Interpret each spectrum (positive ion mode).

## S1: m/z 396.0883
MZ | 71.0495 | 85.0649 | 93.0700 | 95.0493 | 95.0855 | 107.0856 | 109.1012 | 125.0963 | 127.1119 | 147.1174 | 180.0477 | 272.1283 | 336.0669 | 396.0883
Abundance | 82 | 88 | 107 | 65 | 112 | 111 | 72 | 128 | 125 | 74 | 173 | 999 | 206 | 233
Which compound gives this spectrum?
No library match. Tentative formulas, best first: C19H19NNaO5S+ (score 0.22, explains 100%). Losses from the precursor: C2H4O2 to 336.0669. Fragments with one fitting formula: 127.1119 C8H15O+, 125.0963 C8H13O+, 107.0856 C8H11+, 95.0855 C7H11+, 93.0700 C7H9+. Eluted at 3.7 min.

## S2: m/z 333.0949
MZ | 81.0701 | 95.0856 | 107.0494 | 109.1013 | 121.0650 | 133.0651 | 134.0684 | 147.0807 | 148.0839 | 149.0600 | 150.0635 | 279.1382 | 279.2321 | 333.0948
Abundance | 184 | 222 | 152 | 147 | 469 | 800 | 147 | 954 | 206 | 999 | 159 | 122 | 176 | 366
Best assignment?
Tentative composition C15H18NaO7+. Confidence 0.58. Eluted at 3.7 min.

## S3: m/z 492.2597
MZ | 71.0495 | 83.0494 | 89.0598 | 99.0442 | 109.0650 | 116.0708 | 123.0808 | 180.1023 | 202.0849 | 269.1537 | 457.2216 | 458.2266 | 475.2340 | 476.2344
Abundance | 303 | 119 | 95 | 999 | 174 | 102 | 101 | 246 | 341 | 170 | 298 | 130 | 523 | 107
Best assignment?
Tentative composition C26H38NO8+. Confidence 0.84. Eluted at 3.5 min.

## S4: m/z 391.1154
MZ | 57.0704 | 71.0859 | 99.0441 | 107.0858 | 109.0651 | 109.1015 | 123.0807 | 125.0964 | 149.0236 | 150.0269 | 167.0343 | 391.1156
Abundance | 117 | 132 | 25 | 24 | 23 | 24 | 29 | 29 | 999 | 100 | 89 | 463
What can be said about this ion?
C21H20NaO6+; most likely C21H20O6 as [M+Na]+. No structure assigned. Confidence 0.86. Eluted at 3.9 min.
Candidates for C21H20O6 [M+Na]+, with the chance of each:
  18% curcumin, COc1cc(C=CC(=O)CC(=O)C=Cc2ccc(O)c(OC)c2)ccc1O
  82% none of these

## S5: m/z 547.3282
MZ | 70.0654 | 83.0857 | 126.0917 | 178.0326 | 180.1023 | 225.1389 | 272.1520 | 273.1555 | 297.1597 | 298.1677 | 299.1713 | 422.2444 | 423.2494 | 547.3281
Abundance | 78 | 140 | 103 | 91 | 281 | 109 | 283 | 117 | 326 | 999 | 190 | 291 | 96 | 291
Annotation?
Tentative composition C32H43N4O4+. A better scan would help confirm this. Confidence 0.72. Eluted at 3.6 min.

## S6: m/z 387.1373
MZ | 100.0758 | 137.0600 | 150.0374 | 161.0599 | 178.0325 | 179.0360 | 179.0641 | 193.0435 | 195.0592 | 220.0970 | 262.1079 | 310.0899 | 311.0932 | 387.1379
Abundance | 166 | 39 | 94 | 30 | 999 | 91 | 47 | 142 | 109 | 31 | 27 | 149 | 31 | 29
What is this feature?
[M+H]+ of C20H22N2O4S; best candidate, uncertain: COc1ccc(C2Sc3ccccc3N(CCN)C(=O)C2OC(C)=O)cc1. Class: Benzothiazepines. Confidence 0.66. Eluted at 3.5 min.
Candidates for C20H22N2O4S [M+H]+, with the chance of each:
  66% COc1ccc(C2Sc3ccccc3N(CCN)C(=O)C2OC(C)=O)cc1
  34% none of these

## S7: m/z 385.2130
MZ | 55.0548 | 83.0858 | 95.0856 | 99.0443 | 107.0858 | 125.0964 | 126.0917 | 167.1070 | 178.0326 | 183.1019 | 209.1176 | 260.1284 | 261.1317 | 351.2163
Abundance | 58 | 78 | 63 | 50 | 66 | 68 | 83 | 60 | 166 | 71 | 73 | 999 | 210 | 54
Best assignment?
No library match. Tentative formulas, best first: C22H29N2O4+ (score 0.31, explains 78%). Fragments with one fitting formula: 126.0917 C7H12NO+, 125.0964 C8H13O+, 107.0858 C8H11+, 95.0856 C7H11+, 83.0858 C6H11+. Eluted at 3.7 min.

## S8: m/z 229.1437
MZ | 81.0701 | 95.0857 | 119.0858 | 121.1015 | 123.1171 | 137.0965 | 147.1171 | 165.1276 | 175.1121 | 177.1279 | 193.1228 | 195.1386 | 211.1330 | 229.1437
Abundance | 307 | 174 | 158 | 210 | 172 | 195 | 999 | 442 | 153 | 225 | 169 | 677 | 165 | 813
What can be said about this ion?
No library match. Formula: undetermined. Losses from the precursor: H2O to 211.1330, 2 H2O to 193.1228, 3 H2O to 175.1121, CH2O2 + H2O to 165.1276. Fragments with one fitting formula: 165.1276 C11H17O+, 137.0965 C9H13O+, 121.1015 C9H13+, 95.0857 C7H11+, 81.0701 C6H9+. Eluted at 3.7 min.

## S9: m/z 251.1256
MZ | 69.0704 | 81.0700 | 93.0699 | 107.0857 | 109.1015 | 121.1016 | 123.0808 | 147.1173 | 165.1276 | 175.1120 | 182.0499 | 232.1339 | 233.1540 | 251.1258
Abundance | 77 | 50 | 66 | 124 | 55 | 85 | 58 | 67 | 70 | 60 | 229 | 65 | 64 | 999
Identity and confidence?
Ion formula C12H20NaO4+; adduct and structure open. This ion alone may not settle the call. Confidence 0.97. Eluted at 3.8 min.

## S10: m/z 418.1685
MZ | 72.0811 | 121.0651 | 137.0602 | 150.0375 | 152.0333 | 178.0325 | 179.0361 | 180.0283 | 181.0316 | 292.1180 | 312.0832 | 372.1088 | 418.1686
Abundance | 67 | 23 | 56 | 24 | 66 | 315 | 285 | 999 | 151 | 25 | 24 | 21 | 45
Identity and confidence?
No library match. Formula: undetermined. Fragments with one fitting formula: 137.0602 C8H9O2+, 72.0811 C4H10N+. Eluted at 3.6 min.

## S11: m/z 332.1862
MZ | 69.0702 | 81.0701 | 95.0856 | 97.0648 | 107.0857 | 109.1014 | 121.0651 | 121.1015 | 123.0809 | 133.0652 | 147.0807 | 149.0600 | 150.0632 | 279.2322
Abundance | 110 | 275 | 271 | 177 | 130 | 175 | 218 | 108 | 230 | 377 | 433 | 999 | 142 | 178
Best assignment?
Likely Platyphyllonol, O=C(CCc1ccc(O)cc1)CC(O)CCc1ccc(O)cc1 or a close isomer (C19H22O4, [M+NH4]+). Confidence 0.72. Eluted at 3.8 min.
Candidates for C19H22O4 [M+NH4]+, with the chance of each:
  18% Platyphyllonol, O=C(CCc1ccc(O)cc1)CC(O)CCc1ccc(O)cc1
  8% O=C(CCc1cccc(O)c1)CC(O)CCc1ccc(O)cc1 (in silico)
  74% none of these

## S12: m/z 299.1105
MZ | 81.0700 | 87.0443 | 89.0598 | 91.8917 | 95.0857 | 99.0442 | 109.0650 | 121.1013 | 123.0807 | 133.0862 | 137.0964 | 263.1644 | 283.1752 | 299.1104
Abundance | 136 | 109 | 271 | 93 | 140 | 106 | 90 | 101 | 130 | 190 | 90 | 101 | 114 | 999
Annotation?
Tentatively Triethyl citrate, CCOC(=O)CC(O)(CC(=O)OCC)C(=O)OCC or a related isomer (C12H20O7, [M+Na]+). A better scan would help confirm this. Confidence 0.57. Eluted at 3.7 min.
Candidates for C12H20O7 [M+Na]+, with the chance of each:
  35% Triethyl citrate, CCOC(=O)CC(O)(CC(=O)OCC)C(=O)OCC
  65% none of these

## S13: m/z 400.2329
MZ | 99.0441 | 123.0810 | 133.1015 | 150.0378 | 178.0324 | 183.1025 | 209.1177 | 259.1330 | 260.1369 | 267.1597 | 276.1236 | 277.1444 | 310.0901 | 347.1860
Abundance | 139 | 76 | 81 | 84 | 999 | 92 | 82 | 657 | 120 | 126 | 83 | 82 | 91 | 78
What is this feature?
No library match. Formula: undetermined. Fragments with one fitting formula: 133.1015 C10H13+, 123.0810 C8H11O+, 99.0441 C5H7O2+. Eluted at 3.7 min.

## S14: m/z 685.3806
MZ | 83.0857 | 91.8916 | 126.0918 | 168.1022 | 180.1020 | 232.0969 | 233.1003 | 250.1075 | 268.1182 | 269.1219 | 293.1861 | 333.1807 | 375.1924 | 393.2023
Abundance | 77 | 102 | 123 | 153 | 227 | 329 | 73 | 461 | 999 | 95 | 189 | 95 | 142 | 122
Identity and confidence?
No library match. Formula: undetermined. Fragments with one fitting formula: 126.0918 C7H12NO+, 83.0857 C6H11+. Eluted at 3.8 min.

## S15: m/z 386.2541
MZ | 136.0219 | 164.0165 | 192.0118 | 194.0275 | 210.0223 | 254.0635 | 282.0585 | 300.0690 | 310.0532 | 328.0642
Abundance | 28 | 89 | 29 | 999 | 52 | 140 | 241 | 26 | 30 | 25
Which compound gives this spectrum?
Ion formula C20H36NO6+; adduct and structure open. A better scan would help confirm this. Much of the strong signal is not assigned to this ion. Eluted at 3.8 min.

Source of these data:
Organism or sample type: Homo sapiens
MS platform: Q Exactive
Study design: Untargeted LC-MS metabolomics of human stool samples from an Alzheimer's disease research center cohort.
Sample metadata: material: stool
Study: U19 Stanford ADRC Samples
Keywords: metabolomics, stool samples
Repository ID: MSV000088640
